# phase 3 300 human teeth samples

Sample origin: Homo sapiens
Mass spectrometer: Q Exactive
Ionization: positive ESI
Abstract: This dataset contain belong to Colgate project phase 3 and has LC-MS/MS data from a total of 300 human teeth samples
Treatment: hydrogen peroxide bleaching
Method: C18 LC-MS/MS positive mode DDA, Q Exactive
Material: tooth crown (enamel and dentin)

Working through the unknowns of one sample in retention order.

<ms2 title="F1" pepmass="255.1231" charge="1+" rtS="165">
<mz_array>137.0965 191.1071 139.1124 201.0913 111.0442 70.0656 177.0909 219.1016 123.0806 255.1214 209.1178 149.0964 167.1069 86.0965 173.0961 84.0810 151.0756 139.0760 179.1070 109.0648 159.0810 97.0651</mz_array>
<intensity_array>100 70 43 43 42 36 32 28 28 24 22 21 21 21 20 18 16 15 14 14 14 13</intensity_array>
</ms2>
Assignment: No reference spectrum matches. No formula scored well. Losses from the precursor: 2 H2O to 219.1016, 3 H2O to 201.0913, CH2O2 + H2O to 191.1071, C5H8O4 to 123.0806. By mass alone: 149.0964 C10H13O+, 139.1124 C9H15O+, 139.0760 C8H11O2+, 137.0965 C9H13O+, 123.0806 C8H11O+, 111.0442 C6H7O2+, 109.0648 C7H9O+, 97.0651 C6H9O+, 86.0965 C5H12N+, 84.0810 C5H10N+, 70.0656 C4H8N+. Commonly read as 86.0965 (leucine or isoleucine immonium), 84.0810 (lysine or pipecolate immonium), 70.0656 (proline immonium), though other structures fit.

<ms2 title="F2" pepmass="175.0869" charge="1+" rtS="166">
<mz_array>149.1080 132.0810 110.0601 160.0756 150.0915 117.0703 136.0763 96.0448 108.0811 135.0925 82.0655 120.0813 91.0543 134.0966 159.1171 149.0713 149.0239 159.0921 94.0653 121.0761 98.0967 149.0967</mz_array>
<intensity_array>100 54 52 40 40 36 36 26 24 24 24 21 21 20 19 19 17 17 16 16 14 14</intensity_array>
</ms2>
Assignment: Best ion formula, uncertain: C10H11N2O+. Estimated probability 0.52.
Peak assignments: 82.0655: C5H8N+ (loss of C5H3NO); 91.0543: C7H7+ (loss of C3H4N2O); 94.0653: C6H8N+ (loss of C4H3NO); 96.0448: C5H6NO+ (loss of C5H5N); 108.0811: C7H10N+ (loss of C3HNO); 110.0601: C6H8NO+ (loss of C4H3N); 117.0703: C9H9+ (loss of CH2N2O); 120.0813: C8H10N+ (loss of C2HNO); 121.0761: C7H9N2+ (loss of C3H2O); 132.0810: C9H10N+ (loss of HNCO); 136.0763: C8H10NO+ (loss of C2HN); 149.0713: C8H9N2O+ (loss of C2H2)

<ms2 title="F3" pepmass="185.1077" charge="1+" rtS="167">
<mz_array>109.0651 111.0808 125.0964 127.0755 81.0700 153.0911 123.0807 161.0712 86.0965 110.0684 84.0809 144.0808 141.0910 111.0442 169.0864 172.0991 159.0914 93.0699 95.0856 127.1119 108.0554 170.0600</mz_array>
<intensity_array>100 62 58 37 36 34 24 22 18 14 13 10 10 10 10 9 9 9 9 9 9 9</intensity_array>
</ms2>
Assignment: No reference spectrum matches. No formula scored well. By mass alone: 144.0808 C10H10N+, 95.0856 C7H11+, 93.0699 C7H9+, 81.0700 C6H9+.

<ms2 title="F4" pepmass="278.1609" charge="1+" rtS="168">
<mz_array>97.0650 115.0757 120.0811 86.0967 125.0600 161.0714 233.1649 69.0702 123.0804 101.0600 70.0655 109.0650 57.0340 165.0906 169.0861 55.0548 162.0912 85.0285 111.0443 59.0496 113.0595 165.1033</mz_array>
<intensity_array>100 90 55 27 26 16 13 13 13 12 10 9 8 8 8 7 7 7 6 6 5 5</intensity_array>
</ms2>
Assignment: Best ion formula, uncertain: C12H24NO6+. A better scan would help confirm this. Estimated probability 0.85.
Peak assignments: 55.0548: C4H7+; 57.0340: C3H5O+; 59.0496: C3H7O+; 69.0702: C5H9+; 85.0285: C4H5O2+ (loss of C8H19NO4); 97.0650: C6H9O+ (loss of C6H15NO5); 101.0600: C5H9O2+ (loss of C7H15NO4); 109.0650: C7H9O+ (loss of C5H15NO5); 111.0443: C6H7O2+ (loss of C6H17NO4); 113.0595: C6H9O2+ (loss of C6H15NO4); 115.0757: C6H11O2+ (loss of C6H13NO4); 123.0804: C8H11O+ (loss of C4H13NO5); 125.0600: C7H9O2+ (loss of C5H15NO4); 162.0912: C10H12NO+ (loss of C2H12O5); 165.0906: C10H13O2+ (loss of C2H11NO4); 169.0861: C9H13O3+ (loss of C3H11NO3)

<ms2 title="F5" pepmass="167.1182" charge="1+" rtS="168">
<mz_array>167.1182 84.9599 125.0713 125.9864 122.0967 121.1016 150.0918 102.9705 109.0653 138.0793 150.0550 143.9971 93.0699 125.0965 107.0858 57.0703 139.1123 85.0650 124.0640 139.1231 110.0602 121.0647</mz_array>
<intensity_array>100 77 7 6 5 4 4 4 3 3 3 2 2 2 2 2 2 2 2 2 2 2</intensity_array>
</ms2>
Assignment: Composition C9H15N2O+; not identified further.

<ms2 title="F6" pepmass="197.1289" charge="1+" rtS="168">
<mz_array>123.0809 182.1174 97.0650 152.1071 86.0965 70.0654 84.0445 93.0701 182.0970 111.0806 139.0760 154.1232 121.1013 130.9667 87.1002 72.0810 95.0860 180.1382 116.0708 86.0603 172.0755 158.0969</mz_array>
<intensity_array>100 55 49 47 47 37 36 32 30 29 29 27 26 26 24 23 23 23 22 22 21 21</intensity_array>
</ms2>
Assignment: Best ion formula, uncertain: C10H17N2O2+. Estimated probability 0.88.
Peak assignments: 70.0654: C4H8N+ (loss of C6H9NO2); 72.0810: C4H10N+ (loss of C6H7NO2); 84.0445: C4H6NO+ (loss of C6H11NO); 86.0603: C4H8NO+ (loss of C6H9NO); 86.0965: C5H12N+ (loss of C5H5NO2); 93.0701: C7H9+ (loss of C3H8N2O2); 95.0860: C7H11+ (loss of C3H6N2O2); 97.0650: C6H9O+ (loss of C4H8N2O); 111.0806: C7H11O+ (loss of C3H6N2O); 116.0708: C5H10NO2+ (loss of C5H7N); 121.1013: C9H13+ (loss of CH4N2O2); 123.0809: C8H11O+ (loss of C2H6N2O); 139.0760: C8H11O2+ (loss of C2H6N2); 152.1071: C9H14NO+ (loss of CH3NO); 154.1232: C9H16NO+ (loss of HNCO)

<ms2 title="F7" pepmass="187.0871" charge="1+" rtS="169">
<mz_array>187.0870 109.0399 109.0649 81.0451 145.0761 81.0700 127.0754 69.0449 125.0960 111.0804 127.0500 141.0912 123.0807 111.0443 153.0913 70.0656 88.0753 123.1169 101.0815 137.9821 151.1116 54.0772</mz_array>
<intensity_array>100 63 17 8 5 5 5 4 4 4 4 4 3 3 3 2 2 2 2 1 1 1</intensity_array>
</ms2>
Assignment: C11H11N2O+; most likely C11H10N2O as [M+H]+. No structure assigned. Estimated probability 0.76.
Peak assignments: 69.0449: C3H5N2+ (loss of C8H6O); 81.0451: C4H5N2+ (loss of C7H6O); 109.0399: C5H5N2O+ (loss of C6H6); 109.0649: C7H9O+ (loss of C4H2N2); 145.0761: C9H9N2+ (loss of C2H2O); 187.0870: C11H11N2O+ (precursor)

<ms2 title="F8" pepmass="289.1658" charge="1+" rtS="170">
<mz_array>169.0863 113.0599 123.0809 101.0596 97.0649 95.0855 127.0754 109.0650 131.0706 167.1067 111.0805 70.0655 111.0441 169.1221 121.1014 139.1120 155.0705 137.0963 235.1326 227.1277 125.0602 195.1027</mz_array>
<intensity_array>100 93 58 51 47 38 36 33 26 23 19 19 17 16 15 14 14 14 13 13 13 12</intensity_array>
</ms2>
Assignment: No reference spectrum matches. No formula scored well. By mass alone: 155.0705 C8H11O3+, 139.1120 C9H15O+, 137.0963 C9H13O+, 131.0706 C6H11O3+, 127.0754 C7H11O2+, 125.0602 C7H9O2+, 123.0809 C8H11O+, 121.1014 C9H13+, 113.0599 C6H9O2+, 111.0805 C7H11O+, 111.0441 C6H7O2+, 109.0650 C7H9O+, 101.0596 C5H9O2+, 97.0649 C6H9O+, 95.0855 C7H11+, 70.0655 C4H8N+. Commonly read as 70.0655 (proline immonium), though other structures fit.

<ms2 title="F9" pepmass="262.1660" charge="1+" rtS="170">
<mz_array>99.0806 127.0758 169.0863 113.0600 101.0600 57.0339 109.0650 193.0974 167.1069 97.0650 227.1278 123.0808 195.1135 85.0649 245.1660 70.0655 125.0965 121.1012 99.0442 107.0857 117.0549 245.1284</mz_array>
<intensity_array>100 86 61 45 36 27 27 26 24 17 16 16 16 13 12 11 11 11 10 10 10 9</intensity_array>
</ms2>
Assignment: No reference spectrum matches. Candidate ion formulas, none certain: C12H24NO5+, score 0.29. By mass alone: 127.0758 C7H11O2+, 125.0965 C8H13O+, 117.0549 C5H9O3+, 113.0600 C6H9O2+, 101.0600 C5H9O2+, 99.0806 C6H11O+, 99.0442 C5H7O2+, 97.0650 C6H9O+, 85.0649 C5H9O+, 70.0655 C4H8N+, 57.0339 C3H5O+.

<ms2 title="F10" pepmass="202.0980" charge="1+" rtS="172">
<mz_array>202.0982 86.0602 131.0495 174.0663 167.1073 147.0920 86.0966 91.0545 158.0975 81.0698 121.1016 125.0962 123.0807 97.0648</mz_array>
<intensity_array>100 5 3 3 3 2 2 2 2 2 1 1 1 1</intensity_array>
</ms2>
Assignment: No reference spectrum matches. Candidate ion formulas, none certain: C11H12N3O+, score 0.64. The first would be C11H11N3O as [M+H]+. Under C11H12N3O+: main product ions: 174.0663 C9H8N3O+, 147.0920 C9H11N2+, 131.0495 C9H7O+, 97.0648 C6H9O+, 91.0545 C7H7+, 86.0602 C4H8NO+, 81.0698 C6H9+. Losses from the precursor: C2H4 to 174.0663.

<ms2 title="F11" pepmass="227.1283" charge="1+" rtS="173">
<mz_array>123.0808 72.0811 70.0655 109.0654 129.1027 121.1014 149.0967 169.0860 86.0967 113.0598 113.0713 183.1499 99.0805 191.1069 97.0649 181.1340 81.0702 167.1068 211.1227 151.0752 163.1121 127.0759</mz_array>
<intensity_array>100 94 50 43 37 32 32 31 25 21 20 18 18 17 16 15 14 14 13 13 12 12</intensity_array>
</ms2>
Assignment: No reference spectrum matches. No formula scored well. Losses from the precursor: 2 H2O to 191.1069, C2H4O2 to 167.1068, CH2O2 + H2O to 163.1121, C6H10O4 to 81.0702. By mass alone: 163.1121 C11H15O+, 149.0967 C10H13O+, 127.0759 C7H11O2+, 123.0808 C8H11O+, 121.1014 C9H13+, 113.0598 C6H9O2+, 109.0654 C7H9O+, 99.0805 C6H11O+, 97.0649 C6H9O+, 86.0967 C5H12N+, 81.0702 C6H9+, 72.0811 C4H10N+, 70.0655 C4H8N+. Commonly read as 86.0967 (leucine or isoleucine immonium), 70.0655 (proline immonium), though other structures fit.

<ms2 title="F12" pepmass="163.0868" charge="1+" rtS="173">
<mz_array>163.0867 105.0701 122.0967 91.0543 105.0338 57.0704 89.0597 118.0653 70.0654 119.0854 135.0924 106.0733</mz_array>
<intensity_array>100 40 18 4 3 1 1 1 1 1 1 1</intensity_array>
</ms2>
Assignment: C9H11N2O+; most likely C9H10N2O as [M+H]+. No structure assigned. Estimated probability 0.89.
Peak assignments: 91.0543: C7H7+ (loss of C2H4N2O); 105.0338: C7H5O+ (loss of C2H6N2); 105.0701: C8H9+ (loss of CH2N2O); 163.0867: C9H11N2O+ (precursor)

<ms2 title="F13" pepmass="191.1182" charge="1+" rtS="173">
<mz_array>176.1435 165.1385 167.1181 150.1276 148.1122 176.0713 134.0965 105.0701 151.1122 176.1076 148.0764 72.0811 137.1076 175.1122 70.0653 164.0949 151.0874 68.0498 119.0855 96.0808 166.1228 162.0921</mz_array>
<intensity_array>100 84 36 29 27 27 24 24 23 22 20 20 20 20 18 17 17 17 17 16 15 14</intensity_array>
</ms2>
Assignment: Best ion formula, uncertain: C11H15N2O+. Estimated probability 0.88.
Peak assignments: 68.0498: C4H6N+ (loss of C7H9NO); 70.0653: C4H8N+ (loss of C7H7NO); 72.0811: C4H10N+ (loss of C7H5NO); 96.0808: C6H10N+ (loss of C5H5NO); 105.0701: C8H9+ (loss of C3H6N2O); 119.0855: C9H11+ (loss of C2H4N2O); 134.0965: C9H12N+ (loss of C2H3NO); 137.1076: C8H13N2+ (loss of C3H2O); 148.0764: C9H10NO+ (loss of C2H5N); 148.1122: C10H14N+ (loss of HNCO); 151.0874: C8H11N2O+ (loss of C3H4); 151.1122: C10H15O+ (loss of CN2); 162.0921: C10H12NO+ (loss of CH3N); 164.0949: C9H12N2O+•

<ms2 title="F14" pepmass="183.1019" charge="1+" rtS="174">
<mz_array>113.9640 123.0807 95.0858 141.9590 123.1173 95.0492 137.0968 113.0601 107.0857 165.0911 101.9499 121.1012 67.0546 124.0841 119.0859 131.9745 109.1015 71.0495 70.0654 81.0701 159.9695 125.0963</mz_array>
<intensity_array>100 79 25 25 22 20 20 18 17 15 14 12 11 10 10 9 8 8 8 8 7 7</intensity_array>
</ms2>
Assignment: C10H15O3+; most likely C10H14O3 as [M+H]+. No structure assigned. Estimated probability 0.80.
Peak assignments: 67.0546: C5H7+ (loss of C5H8O3); 71.0495: C4H7O+ (loss of C6H8O2); 81.0701: C6H9+ (loss of C4H6O3); 95.0492: C6H7O+ (loss of C4H8O2); 95.0858: C7H11+ (loss of C3H4O3); 107.0857: C8H11+ (loss of C2H4O3); 109.1015: C8H13+ (loss of C2H2O3); 113.0601: C6H9O2+ (loss of C4H6O); 119.0859: C9H11+ (loss of CH2O2 + H2O); 121.1012: C9H13+ (loss of CH2O3); 123.0807: C8H11O+ (loss of C2H4O2); 125.0963: C8H13O+ (loss of C2H2O2); 137.0968: C9H13O+ (loss of CH2O2); 165.0911: C10H13O2+ (loss of H2O)

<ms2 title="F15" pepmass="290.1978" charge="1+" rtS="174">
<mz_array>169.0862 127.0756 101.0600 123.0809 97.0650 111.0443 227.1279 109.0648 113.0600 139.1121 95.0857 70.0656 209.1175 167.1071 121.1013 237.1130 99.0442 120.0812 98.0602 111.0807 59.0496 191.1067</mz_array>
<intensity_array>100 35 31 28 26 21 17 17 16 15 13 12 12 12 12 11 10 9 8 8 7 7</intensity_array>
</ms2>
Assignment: C14H28NO5+; most likely C14H24O5 as [M+NH4]+. No structure assigned. Estimated probability 0.88.
Peak assignments: 59.0496: C3H7O+; 95.0857: C7H11+ (loss of C7H17NO5); 97.0650: C6H9O+ (loss of C8H19NO4); 99.0442: C5H7O2+ (loss of C9H21NO3); 101.0600: C5H9O2+ (loss of C9H19NO3); 109.0648: C7H9O+ (loss of C7H19NO4); 111.0443: C6H7O2+ (loss of C8H21NO3); 111.0807: C7H11O+ (loss of C7H17NO4); 113.0600: C6H9O2+ (loss of C8H19NO3); 121.1013: C9H13+ (loss of C5H15NO5); 123.0809: C8H11O+ (loss of C6H17NO4); 127.0756: C7H11O2+ (loss of C7H17NO3); 139.1121: C9H15O+ (loss of C5H13NO4); 191.1067: C12H15O2+ (loss of C2H13NO3); 209.1175: C12H17O3+ (loss of C2H11NO2); 227.1279: C12H19O4+ (loss of C2H9NO)

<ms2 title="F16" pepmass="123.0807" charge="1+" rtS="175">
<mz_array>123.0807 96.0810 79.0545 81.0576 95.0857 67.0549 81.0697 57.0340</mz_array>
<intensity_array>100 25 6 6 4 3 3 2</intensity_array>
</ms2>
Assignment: C8H11O+; most likely C8H10O as [M+H]+. No structure assigned.

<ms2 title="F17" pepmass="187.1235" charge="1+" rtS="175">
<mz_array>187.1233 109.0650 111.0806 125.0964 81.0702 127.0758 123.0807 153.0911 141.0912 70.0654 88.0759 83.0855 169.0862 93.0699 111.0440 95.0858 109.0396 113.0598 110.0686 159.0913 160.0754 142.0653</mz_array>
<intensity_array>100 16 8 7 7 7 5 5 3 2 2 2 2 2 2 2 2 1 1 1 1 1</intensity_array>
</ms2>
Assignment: Best ion formula, uncertain: C12H15N2+. A better scan would help confirm this.

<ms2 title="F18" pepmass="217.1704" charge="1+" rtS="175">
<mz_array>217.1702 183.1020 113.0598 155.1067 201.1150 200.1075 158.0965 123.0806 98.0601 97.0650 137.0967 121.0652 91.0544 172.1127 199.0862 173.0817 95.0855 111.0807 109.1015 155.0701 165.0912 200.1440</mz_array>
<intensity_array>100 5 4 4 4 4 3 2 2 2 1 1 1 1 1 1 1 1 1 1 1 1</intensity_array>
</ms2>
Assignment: Best ion formula, uncertain: C14H21N2+. This ion alone may not settle the call.

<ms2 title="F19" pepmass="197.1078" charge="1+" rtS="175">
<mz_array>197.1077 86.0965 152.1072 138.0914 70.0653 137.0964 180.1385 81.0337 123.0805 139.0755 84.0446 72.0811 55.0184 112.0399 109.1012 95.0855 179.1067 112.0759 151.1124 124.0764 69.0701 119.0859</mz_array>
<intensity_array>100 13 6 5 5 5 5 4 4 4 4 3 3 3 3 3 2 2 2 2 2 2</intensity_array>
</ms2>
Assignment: Best ion formula, uncertain: C13H13N2+. This ion alone may not settle the call.

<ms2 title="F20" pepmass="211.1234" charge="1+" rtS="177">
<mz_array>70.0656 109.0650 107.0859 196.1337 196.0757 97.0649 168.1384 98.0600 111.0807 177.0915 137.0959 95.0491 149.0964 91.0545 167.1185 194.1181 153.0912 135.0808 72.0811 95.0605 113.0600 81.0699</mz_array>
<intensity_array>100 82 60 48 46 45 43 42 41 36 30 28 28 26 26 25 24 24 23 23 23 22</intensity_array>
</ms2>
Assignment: Best ion formula, uncertain: C14H15N2+. The call may need more than this one scan. Much of the strong signal is not assigned to this ion.

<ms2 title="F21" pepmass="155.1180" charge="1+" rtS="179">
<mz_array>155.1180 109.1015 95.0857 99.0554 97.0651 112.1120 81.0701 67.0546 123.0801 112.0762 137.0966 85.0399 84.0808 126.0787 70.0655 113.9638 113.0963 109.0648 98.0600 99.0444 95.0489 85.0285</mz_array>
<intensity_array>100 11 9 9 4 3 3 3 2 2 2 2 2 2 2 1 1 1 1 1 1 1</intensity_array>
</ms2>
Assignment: C8H15N2O+; most likely C8H14N2O as [M+H]+. No structure assigned. Estimated probability 0.87.
Peak assignments: 67.0546: C5H7+ (loss of C3H8N2O); 70.0655: C4H8N+ (loss of C4H7NO); 81.0701: C6H9+ (loss of C2H6N2O); 84.0808: C5H10N+ (loss of C3H5NO); 85.0399: C3H5N2O+ (loss of C5H10); 95.0489: C6H7O+ (loss of C2H8N2); 95.0857: C7H11+ (loss of CH4N2O); 97.0651: C6H9O+ (loss of C2H6N2); 98.0600: C5H8NO+ (loss of C3H7N); 99.0554: C4H7N2O+ (loss of C4H8); 109.0648: C7H9O+ (loss of CH6N2); 112.0762: C6H10NO+ (loss of C2H5N); 112.1120: C7H14N+ (loss of HNCO); 113.0963: C7H13O+ (loss of CH2N2); 155.1180: C8H15N2O+ (precursor)
Chance of each structure for C8H14N2O [M+H]+: 4-pentyl-1,3-dihydroimidazol-2-one, CCCCCc1c[nH]c(=O)[nH]1: 13%; something else: 87%

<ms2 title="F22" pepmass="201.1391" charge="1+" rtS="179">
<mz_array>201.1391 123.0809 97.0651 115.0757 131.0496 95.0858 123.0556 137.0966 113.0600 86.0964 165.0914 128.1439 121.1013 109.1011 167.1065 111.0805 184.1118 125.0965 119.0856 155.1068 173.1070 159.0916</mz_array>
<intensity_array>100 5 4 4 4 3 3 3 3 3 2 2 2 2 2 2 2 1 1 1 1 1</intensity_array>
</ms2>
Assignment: Best ion formula, uncertain: C13H17N2+. The call may need more than this one scan.
